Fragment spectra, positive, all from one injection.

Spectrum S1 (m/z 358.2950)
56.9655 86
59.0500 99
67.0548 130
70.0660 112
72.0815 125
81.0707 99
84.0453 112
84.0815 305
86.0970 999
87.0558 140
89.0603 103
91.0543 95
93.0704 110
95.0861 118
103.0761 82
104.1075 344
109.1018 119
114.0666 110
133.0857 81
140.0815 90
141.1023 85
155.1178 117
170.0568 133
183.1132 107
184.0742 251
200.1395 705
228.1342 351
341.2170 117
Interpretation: Best ion formula, uncertain: C20H40NO4+. A better scan would help confirm this. Estimated probability 0.80. Retention time: 190 s.
Assigned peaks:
59.0500: C3H7O+
67.0548: C5H7+
81.0707: C6H9+
91.0543: C7H7+
93.0704: C7H9+
95.0861: C7H11+
103.0761: C5H11O2+
109.1018: C8H13+

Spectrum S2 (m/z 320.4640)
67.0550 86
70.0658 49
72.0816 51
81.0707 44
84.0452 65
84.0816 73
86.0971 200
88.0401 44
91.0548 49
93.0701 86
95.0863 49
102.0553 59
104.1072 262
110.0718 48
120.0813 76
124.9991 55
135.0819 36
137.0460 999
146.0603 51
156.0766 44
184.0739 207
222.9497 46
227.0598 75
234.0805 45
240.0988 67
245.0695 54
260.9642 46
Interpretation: Low-mass fragments fit 120.0813 C8H10N+, 104.1072 C5H14NO+, 102.0553 C4H8NO2+, 93.0701 C7H9+, 86.0971 C5H12N+, 84.0816 C5H10N+, 84.0452 C4H6NO+, 72.0816 C4H10N+, 67.0550 C5H7+. No confident formula. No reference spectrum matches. Retention time: 191 s.

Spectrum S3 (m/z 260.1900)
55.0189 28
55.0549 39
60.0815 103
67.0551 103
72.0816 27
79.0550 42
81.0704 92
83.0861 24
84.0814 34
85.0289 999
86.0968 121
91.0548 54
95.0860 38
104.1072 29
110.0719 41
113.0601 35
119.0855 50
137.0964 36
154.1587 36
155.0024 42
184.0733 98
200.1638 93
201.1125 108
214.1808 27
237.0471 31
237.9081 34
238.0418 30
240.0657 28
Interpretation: Low-mass fragments fit 86.0968 C5H12N+, 81.0704 C6H9+, 67.0551 C5H7+, 60.0815 C3H10N+. No confident formula. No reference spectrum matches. Retention time: 191 s.

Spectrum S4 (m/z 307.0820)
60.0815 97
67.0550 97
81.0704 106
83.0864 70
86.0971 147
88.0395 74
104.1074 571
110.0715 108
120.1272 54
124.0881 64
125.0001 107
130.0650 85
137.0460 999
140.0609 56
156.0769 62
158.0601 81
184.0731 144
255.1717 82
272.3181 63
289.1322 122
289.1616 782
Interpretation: Low-mass fragments fit 104.1074 C5H14NO+, 88.0395 C3H6NO2+, 86.0971 C5H12N+, 83.0864 C6H11+, 81.0704 C6H9+, 67.0550 C5H7+, 60.0815 C3H10N+. No confident formula. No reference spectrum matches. Retention time: 190 s.

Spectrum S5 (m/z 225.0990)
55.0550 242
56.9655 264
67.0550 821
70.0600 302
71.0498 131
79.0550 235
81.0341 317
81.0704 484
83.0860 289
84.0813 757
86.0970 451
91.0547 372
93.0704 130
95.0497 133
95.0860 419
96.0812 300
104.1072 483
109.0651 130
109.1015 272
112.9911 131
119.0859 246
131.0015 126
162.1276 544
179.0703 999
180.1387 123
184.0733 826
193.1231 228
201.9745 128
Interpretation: Losses from the precursor: C2H8NO4P to 84.0813. Low-mass fragments fit 119.0859 C9H11+, 109.1015 C8H13+, 104.1072 C5H14NO+, 96.0812 C6H10N+, 95.0860 C7H11+, 93.0704 C7H9+, 91.0547 C7H7+, 86.0970 C5H12N+, 84.0813 C5H10N+, 83.0860 C6H11+, 81.0704 C6H9+, 79.0550 C6H7+, 67.0550 C5H7+, 55.0550 C4H7+. Candidate ion formulas, none certain: C9H13N4O3+ (82% of fragment height). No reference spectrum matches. Retention time: 191 s.

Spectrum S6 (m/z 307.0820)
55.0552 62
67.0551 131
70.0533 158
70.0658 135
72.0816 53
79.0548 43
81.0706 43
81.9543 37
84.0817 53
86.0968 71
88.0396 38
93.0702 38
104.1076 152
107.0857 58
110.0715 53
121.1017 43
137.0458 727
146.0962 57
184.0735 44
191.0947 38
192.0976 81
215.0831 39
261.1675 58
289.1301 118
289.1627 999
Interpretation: Low-mass fragments fit 107.0857 C8H11+, 104.1076 C5H14NO+, 86.0968 C5H12N+, 84.0817 C5H10N+, 72.0816 C4H10N+, 70.0658 C4H8N+, 67.0551 C5H7+, 55.0552 C4H7+. No confident formula. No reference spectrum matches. Retention time: 191 s.

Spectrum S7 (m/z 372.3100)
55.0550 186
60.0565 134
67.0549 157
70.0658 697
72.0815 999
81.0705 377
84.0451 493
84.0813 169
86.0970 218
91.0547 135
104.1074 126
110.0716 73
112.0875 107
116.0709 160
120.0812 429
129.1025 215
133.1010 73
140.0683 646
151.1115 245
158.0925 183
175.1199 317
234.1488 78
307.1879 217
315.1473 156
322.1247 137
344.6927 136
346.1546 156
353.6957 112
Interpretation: Best ion formula, uncertain: C21H42NO4+. A better scan would help confirm this. Estimated probability 0.69. Retention time: 192 s.
Assigned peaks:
55.0550: C4H7+
67.0549: C5H7+
70.0658: C4H8N+
72.0815: C4H10N+
81.0705: C6H9+
84.0451: C4H6NO+
84.0813: C5H10N+
86.0970: C5H12N+
91.0547: C7H7+
104.1074: C5H14NO+
116.0709: C5H10NO2+
120.0812: C8H10N+
133.1010: C10H13+
151.1115: C10H15O+

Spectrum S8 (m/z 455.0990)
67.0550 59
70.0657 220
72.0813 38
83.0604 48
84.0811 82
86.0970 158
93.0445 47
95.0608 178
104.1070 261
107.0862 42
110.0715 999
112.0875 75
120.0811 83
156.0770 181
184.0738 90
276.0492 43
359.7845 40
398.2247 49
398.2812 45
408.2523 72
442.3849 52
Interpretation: Low-mass fragments fit 120.0811 C8H10N+, 104.1070 C5H14NO+, 95.0608 C5H7N2+, 86.0970 C5H12N+, 84.0811 C5H10N+, 70.0657 C4H8N+, 67.0550 C5H7+. No confident formula. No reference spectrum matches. Retention time: 191 s.

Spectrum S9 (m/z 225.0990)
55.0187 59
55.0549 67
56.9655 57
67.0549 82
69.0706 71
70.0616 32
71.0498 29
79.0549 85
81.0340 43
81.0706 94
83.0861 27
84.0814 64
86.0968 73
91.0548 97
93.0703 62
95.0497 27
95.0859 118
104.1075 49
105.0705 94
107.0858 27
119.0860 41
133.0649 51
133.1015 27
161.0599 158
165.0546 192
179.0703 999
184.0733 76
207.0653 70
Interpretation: Probably not a sample metabolite as such: calcium adduct ion, CaC5H19N3O4+. Estimated probability 0.58. Retention time: 190 s.

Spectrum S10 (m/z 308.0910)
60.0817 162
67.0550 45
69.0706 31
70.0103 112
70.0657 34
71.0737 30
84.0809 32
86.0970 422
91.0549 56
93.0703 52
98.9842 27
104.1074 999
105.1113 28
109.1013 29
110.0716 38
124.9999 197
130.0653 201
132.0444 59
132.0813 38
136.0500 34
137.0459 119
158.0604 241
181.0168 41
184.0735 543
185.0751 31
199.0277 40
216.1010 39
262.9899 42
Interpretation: Low-mass fragments fit 130.0653 C9H8N+, 104.1074 C5H14NO+, 93.0703 C7H9+, 91.0549 C7H7+, 86.0970 C5H12N+, 60.0817 C3H10N+. No confident formula. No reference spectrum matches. Retention time: 189 s.

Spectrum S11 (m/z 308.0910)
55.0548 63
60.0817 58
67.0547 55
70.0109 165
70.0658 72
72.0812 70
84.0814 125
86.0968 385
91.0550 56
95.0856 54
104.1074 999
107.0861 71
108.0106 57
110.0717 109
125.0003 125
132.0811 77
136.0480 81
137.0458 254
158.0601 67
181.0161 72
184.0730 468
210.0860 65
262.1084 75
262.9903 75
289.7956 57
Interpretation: Low-mass fragments fit 132.0811 C9H10N+, 107.0861 C8H11+, 104.1074 C5H14NO+, 95.0856 C7H11+, 91.0550 C7H7+, 86.0968 C5H12N+, 84.0814 C5H10N+, 72.0812 C4H10N+, 70.0658 C4H8N+, 67.0547 C5H7+, 60.0817 C3H10N+, 55.0548 C4H7+. Candidate ion formulas, none certain: C10H18N3O6S+ (82% of fragment height). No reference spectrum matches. Retention time: 190 s.

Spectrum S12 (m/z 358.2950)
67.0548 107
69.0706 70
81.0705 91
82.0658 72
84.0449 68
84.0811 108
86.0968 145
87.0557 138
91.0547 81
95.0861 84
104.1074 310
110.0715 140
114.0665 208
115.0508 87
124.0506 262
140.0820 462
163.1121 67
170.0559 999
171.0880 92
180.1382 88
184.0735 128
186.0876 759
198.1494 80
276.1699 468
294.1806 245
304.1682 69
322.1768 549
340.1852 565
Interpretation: Best ion formula, uncertain: C20H40NO4+. A better scan would help confirm this. Retention time: 189 s.

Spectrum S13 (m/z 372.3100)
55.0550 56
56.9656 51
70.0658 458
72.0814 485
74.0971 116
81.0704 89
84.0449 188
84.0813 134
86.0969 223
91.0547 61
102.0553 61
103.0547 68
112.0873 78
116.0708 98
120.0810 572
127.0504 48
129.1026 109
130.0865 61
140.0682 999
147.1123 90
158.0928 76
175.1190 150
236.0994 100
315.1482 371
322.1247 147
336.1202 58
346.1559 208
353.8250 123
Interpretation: Best ion formula, uncertain: C21H42NO4+. A better scan would help confirm this. Retention time: 190 s.

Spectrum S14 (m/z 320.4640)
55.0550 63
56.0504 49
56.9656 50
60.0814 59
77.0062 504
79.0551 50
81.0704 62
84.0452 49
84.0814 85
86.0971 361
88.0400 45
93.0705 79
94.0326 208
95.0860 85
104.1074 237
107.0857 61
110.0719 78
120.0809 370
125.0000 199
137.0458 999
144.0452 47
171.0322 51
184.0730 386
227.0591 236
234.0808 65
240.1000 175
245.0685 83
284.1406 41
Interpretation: Low-mass fragments fit 120.0809 C8H10N+, 107.0857 C8H11+, 104.1074 C5H14NO+, 95.0860 C7H11+, 93.0705 C7H9+, 86.0971 C5H12N+, 84.0814 C5H10N+, 81.0704 C6H9+, 60.0814 C3H10N+, 55.0550 C4H7+. No confident formula. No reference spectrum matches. Retention time: 189 s.

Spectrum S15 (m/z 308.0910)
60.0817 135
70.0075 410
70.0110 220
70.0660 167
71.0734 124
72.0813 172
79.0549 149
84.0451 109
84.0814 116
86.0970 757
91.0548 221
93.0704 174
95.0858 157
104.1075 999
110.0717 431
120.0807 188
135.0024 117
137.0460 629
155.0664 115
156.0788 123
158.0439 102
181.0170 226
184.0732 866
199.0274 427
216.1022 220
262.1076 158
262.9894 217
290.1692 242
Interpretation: Candidate ion formulas, none certain: C18H14NO4+ (78% of fragment height). Assuming C18H14NO4+: fragments: 158.0439 C6H8NO4+, 91.0548 C7H7+, 84.0451 C4H6NO+, 79.0549 C6H7+. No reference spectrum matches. Retention time: 192 s.

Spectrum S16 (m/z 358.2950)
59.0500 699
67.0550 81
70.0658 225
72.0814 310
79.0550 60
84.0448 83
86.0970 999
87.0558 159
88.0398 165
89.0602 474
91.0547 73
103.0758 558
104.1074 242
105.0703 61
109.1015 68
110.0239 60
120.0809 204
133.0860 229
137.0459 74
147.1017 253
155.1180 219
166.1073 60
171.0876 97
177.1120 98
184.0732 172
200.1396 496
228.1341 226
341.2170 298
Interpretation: Best ion formula, uncertain: C20H40NO4+. Estimated probability 0.76. Retention time: 192 s.
Assigned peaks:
59.0500: C3H7O+
67.0550: C5H7+
70.0658: C4H8N+
72.0814: C4H10N+
79.0550: C6H7+
84.0448: C4H6NO+
86.0970: C5H12N+
88.0398: C3H6NO2+
91.0547: C7H7+
103.0758: C5H11O2+
104.1074: C5H14NO+
105.0703: C8H9+
109.1015: C8H13+
110.0239: C5H4NO2+
120.0809: C8H10N+
147.1017: C7H15O3+
166.1073: C6H16NO4+ loss of C14H24

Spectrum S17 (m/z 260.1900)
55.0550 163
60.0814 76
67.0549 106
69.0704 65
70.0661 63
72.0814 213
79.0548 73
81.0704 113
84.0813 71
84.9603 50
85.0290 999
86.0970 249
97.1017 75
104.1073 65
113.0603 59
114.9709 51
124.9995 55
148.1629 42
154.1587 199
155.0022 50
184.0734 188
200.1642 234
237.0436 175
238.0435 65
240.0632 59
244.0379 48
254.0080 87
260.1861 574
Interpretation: Low-mass fragments fit 154.1587 C10H20N+, 97.1017 C7H13+, 86.0970 C5H12N+, 84.0813 C5H10N+, 81.0704 C6H9+, 72.0814 C4H10N+, 70.0661 C4H8N+, 69.0704 C5H9+, 67.0549 C5H7+, 60.0814 C3H10N+, 55.0550 C4H7+. No confident formula. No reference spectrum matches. Retention time: 189 s.

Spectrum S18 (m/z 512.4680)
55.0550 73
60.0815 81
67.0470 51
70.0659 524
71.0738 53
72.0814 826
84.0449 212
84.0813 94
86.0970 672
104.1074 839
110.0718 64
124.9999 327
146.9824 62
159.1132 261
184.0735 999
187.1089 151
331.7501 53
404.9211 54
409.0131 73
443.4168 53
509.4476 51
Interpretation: Low-mass fragments fit 104.1074 C5H14NO+, 86.0970 C5H12N+, 84.0813 C5H10N+, 84.0449 C4H6NO+, 72.0814 C4H10N+, 70.0659 C4H8N+, 60.0815 C3H10N+, 55.0550 C4H7+. No confident formula. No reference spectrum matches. Retention time: 189 s.

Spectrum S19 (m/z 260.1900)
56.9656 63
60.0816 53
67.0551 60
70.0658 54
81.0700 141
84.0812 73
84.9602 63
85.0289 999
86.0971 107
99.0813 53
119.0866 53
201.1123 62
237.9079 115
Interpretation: Low-mass fragments fit 86.0971 C5H12N+, 84.0812 C5H10N+, 81.0700 C6H9+, 70.0658 C4H8N+, 67.0551 C5H7+, 60.0816 C3H10N+. No confident formula. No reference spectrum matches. Retention time: 192 s.

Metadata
Organism: Papio
Acquired on: Q Exactive
Study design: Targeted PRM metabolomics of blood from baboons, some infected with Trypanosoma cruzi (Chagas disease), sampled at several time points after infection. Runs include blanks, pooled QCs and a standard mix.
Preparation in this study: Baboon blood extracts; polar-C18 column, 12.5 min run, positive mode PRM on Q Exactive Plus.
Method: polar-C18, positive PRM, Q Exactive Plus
Material: blood
Study: Massive UTEP BB Pos PRM 04192019
